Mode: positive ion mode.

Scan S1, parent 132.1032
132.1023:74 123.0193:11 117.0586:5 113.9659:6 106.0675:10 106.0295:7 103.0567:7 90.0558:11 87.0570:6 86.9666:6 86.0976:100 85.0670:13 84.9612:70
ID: Mass differences fit C3H6 to 90.0558, CH2O2 to 86.0976. Small ions: 90.0558 C3H8NO2+, 86.0976 C5H12N+. It comes off at 63 s.

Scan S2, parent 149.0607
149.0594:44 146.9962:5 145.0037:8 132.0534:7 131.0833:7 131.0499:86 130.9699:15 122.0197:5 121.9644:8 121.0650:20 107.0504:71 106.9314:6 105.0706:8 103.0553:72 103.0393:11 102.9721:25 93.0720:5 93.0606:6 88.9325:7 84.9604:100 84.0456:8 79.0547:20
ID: Likely formula C9H8O2 ([M+H]+, ion C9H9O2+). (p = 0.96). It comes off at 66 s.

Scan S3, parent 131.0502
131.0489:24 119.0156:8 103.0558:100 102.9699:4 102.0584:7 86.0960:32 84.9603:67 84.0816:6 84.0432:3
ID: Mass differences fit CO to 103.0558. Small ions: 84.0816 C5H10N+. It comes off at 66 s.

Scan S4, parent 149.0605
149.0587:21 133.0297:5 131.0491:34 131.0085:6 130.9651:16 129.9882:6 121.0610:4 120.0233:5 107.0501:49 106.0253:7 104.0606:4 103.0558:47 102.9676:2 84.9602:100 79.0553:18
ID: Tentative composition C9H9O2+. A better scan would help confirm this. It comes off at 67 s.

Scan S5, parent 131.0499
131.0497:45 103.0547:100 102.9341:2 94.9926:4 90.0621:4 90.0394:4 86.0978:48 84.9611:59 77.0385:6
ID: Mass differences fit CO to 103.0547. Small ions: 103.0547 C8H7+, 77.0385 C6H5+. It comes off at 67 s.

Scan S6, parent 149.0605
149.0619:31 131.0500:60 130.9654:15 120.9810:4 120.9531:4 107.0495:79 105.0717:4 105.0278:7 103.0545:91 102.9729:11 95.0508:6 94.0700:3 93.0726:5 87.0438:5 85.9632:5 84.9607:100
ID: Assigned ions: 107.0495 C7H7O+, 103.0545 C8H7+. Likely formula C9H8O2 ([M+H]+, ion C9H9O2+). (p = 0.97). It comes off at 67 s.

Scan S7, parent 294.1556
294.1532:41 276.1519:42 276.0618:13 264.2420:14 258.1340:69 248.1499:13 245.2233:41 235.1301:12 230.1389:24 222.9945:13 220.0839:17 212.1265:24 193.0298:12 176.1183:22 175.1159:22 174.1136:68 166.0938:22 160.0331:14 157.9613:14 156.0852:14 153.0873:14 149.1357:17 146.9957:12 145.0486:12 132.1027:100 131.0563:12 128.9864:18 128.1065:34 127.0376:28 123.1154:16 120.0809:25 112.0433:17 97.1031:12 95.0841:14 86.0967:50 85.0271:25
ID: Tentative composition C12H24NO7+. It comes off at 69 s.

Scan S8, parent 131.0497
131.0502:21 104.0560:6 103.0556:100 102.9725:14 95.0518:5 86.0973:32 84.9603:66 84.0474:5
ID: Mass differences fit CO to 103.0556. Small ions: 103.0556 C8H7+. It comes off at 69 s.

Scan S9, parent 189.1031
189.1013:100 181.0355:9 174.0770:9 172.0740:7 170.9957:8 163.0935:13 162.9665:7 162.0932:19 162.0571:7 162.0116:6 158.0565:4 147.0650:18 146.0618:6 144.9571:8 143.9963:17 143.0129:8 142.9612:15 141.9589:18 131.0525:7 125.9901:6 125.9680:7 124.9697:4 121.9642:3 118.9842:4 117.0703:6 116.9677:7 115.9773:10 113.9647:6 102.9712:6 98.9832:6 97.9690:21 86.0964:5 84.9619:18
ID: Mass differences fit HCN to 162.0932. Small ions: 117.0703 C9H9+. It comes off at 69 s.

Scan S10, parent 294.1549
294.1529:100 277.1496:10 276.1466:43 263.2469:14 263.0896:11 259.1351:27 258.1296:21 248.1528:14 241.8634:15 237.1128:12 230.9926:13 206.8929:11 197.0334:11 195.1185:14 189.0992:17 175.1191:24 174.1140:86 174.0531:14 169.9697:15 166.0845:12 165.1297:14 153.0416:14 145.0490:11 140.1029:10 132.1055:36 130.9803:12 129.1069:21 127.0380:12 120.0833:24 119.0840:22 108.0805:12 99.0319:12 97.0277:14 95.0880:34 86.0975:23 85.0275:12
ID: Mass differences fit H2O to 276.1466. Small ions: 174.1140 C8H16NO3+, 86.0975 C5H12N+. It comes off at 70 s.

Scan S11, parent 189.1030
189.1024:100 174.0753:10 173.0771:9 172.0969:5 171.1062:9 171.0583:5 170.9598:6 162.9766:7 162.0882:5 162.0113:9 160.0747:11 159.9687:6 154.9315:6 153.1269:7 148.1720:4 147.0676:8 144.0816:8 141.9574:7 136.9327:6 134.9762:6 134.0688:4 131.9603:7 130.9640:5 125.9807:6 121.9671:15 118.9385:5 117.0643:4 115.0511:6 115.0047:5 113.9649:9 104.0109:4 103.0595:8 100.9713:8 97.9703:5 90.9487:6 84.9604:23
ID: Tentative composition C11H13N2O+. A better scan would help confirm this. It comes off at 70 s.

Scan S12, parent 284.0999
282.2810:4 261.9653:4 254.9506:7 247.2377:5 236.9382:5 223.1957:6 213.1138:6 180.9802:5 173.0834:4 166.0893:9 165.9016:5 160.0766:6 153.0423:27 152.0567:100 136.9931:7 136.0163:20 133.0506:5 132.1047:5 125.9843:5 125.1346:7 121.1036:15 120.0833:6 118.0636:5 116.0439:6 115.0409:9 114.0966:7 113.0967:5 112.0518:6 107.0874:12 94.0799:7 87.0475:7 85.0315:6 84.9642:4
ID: Likely formula C10H13N5O5 ([M+H]+, ion C10H14N5O5+). Likely class: Purine nucleosides. (p = 0.84). It comes off at 70 s.
Possible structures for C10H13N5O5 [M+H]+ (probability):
- Guanosine, Nc1nc2c(ncn2C2OC(CO)C(O)C2O)c(=O)[nH]1 (26%)
- Crotonoside, Nc1nc(O)nc2c1ncn2C1OC(CO)C(O)C1O (4%)
- none of these (70%)

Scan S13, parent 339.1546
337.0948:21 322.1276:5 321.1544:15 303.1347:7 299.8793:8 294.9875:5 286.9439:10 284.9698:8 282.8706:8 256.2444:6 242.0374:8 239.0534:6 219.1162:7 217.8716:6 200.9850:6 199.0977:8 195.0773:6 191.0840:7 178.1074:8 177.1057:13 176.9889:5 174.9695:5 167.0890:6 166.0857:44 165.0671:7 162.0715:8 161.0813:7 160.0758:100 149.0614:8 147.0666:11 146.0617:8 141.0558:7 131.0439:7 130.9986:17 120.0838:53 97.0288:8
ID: Assigned ions: 160.0758 C10H10NO+, 149.0614 C9H9O2+, 147.0666 C6H11O4+, 130.9986 C4H3O5+. Tentative composition C16H23N2O6+. It comes off at 70 s.

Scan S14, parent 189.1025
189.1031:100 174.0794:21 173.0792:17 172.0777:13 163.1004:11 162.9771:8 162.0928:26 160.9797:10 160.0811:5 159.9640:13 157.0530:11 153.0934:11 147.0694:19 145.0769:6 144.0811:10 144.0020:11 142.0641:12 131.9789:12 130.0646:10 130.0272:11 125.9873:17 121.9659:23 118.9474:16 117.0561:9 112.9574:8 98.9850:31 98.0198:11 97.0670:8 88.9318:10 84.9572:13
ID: Likely formula C11H12N2O ([M+H]+, ion C11H13N2O+). It comes off at 71 s.

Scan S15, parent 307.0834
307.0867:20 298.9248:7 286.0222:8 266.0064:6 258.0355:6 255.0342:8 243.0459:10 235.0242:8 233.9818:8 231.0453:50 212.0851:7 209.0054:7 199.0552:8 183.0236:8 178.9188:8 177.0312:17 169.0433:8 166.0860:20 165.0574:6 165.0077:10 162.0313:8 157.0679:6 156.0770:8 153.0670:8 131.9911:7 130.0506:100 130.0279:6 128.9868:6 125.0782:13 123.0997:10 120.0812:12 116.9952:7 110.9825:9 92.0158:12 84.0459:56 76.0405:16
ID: Small ions: 156.0770 C6H10N3O2+, 120.0812 C8H10N+, 76.0405 C2H6NO2+. It comes off at 73 s.

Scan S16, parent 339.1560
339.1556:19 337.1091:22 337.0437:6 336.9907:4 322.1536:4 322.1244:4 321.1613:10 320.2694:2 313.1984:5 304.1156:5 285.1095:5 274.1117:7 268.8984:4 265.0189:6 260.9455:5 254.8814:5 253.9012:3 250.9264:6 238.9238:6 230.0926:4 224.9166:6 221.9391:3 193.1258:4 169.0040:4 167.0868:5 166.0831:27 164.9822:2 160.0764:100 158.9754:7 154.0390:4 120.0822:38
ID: Tentative composition C16H23N2O6+. A better scan would help confirm this. (p = 0.80). It comes off at 73 s.

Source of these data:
Sample origin: Mus musculus
Mass spectrometer: maXis 4G
Study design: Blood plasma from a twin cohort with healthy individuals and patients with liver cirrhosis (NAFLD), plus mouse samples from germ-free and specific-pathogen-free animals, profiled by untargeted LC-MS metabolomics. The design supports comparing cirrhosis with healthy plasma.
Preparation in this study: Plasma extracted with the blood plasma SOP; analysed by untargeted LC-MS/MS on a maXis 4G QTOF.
Sample metadata: group: specific-pathogen-free mouse
Data set: Nobel twin study blood plasma
